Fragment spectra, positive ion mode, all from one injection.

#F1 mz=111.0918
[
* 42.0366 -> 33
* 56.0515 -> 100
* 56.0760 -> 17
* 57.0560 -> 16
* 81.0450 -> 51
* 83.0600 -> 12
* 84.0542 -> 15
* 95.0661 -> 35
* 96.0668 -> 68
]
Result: Ion formula C6H11N2+; adduct and structure open. Some main peaks are unassigned, so the spectrum may be mixed. Eluted at 5.0 min.

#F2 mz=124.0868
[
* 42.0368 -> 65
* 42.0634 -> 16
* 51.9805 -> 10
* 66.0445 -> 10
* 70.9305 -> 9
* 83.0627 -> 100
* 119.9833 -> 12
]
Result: Ion formula probably C6H10N3+. Some main peaks are unassigned, so the spectrum may be mixed. Eluted at 5.0 min.

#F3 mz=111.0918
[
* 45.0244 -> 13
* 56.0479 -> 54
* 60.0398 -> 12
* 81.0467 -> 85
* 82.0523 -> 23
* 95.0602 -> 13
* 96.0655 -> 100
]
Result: Ion formula C6H11N2+; adduct and structure open. Some main peaks are unassigned, so the spectrum may be mixed. Eluted at 5.1 min.

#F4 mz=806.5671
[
* 59.0580 -> 3
* 86.0945 -> 3
* 146.9798 -> 9
* 601.5229 -> 7 (C42H67NO+•)
* 623.5097 -> 15
* 624.5186 -> 3
* 739.5809 -> 4
* 747.4951 -> 42 (C41H73NaO8P+)
* 748.5441 -> 2
* 806.5630 -> 100 (C44H82NNaO8P+ (precursor))
]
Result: Likely the lipid PC 36:3 (C44H82NO8P, [M+Na]+). Confidence 0.74. Eluted at 5.1 min.

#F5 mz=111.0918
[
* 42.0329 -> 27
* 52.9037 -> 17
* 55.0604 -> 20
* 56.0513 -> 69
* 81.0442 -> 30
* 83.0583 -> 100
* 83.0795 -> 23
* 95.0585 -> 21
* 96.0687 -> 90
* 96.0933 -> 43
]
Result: Ion formula C6H11N2+; adduct and structure open. This scan alone may not settle the call. Some main peaks are unassigned, so the spectrum may be mixed. Eluted at 5.2 min.

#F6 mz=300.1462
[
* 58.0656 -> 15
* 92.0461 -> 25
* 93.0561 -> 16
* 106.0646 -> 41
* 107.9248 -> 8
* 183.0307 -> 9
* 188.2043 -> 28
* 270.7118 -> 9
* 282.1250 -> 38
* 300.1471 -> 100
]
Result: Low-mass fragments fit 106.0646 C7H8N+, 58.0656 C3H8N+. No confident formula. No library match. Eluted at 5.3 min.

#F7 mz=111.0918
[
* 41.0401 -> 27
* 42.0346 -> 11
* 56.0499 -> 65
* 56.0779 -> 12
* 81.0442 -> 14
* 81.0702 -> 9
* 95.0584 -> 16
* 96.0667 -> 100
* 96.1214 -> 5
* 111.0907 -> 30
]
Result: Ion formula C6H11N2+; adduct and structure open. This scan alone may not settle the call. Some main peaks are unassigned, so the spectrum may be mixed. Eluted at 5.4 min.

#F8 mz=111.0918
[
* 43.0564 -> 26
* 55.0421 -> 49
* 56.0490 -> 57 (C3H6N+)
* 81.0489 -> 9
* 83.0628 -> 17
* 95.0611 -> 71 (C5H7N2+)
* 96.0688 -> 100
* 111.0899 -> 48
]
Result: Ion formula C6H11N2+; adduct and structure open. Likely class: Azoles. This scan alone may not settle the call. Confidence 0.98. Eluted at 5.6 min.

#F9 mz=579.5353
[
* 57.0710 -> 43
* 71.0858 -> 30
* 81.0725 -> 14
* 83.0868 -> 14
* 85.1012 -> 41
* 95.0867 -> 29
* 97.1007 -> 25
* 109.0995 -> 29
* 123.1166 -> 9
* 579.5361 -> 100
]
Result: Low-mass fragments fit 123.1166 C9H15+, 97.1007 C7H13+, 85.1012 C6H13+, 71.0858 C5H11+. No confident formula. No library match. Eluted at 5.6 min.

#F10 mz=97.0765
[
* 42.0351 -> 18
* 56.0484 -> 93 (C3H6N+)
* 56.0878 -> 15
* 61.0496 -> 13
* 97.0761 -> 100 (C5H9N2+ (precursor))
]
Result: Ion formula C5H9N2+; adduct and structure open. This scan alone may not settle the call. Confidence 0.95. Eluted at 5.9 min.

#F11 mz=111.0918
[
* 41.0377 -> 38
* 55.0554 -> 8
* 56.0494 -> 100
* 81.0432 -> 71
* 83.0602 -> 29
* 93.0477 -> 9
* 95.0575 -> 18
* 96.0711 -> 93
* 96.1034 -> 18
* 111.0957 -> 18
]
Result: Ion formula C6H11N2+; adduct and structure open. Some main peaks are unassigned, so the spectrum may be mixed. Eluted at 6.1 min.

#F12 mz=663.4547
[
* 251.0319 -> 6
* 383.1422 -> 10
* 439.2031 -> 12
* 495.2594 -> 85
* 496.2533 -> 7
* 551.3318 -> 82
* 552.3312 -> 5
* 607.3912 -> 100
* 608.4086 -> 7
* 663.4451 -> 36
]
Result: Ion formula C42H64O4P+; adduct and structure open. This scan alone may not settle the call. Eluted at 6.1 min.

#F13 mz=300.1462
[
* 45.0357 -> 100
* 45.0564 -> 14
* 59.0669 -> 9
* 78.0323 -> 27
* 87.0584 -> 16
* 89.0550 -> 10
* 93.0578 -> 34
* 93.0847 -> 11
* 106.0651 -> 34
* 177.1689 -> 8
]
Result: Low-mass fragments fit 106.0651 C7H8N+. No confident formula. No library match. Eluted at 6.2 min.

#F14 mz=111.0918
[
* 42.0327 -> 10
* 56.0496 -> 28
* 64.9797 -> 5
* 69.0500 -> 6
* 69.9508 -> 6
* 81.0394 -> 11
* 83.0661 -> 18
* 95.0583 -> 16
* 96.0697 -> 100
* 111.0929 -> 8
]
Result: Ion formula C6H11N2+; adduct and structure open. This scan alone may not settle the call. Some main peaks are unassigned, so the spectrum may be mixed. Eluted at 6.2 min.

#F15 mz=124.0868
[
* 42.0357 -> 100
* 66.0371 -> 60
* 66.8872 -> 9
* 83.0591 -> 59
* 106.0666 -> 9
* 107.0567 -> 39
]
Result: Ion formula probably C6H10N3+. This scan alone may not settle the call. Some main peaks are unassigned, so the spectrum may be mixed. Eluted at 6.3 min.

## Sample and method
Species: Arabidopsis thaliana
Run details: genotype: transgenic line 133 (introduced gene); method: Q-TOF positive MS/MS
Dataset: Metabolomics Workbench ST000320 - GNPS - Single treatment gene impact on Arabidopsis metabolites
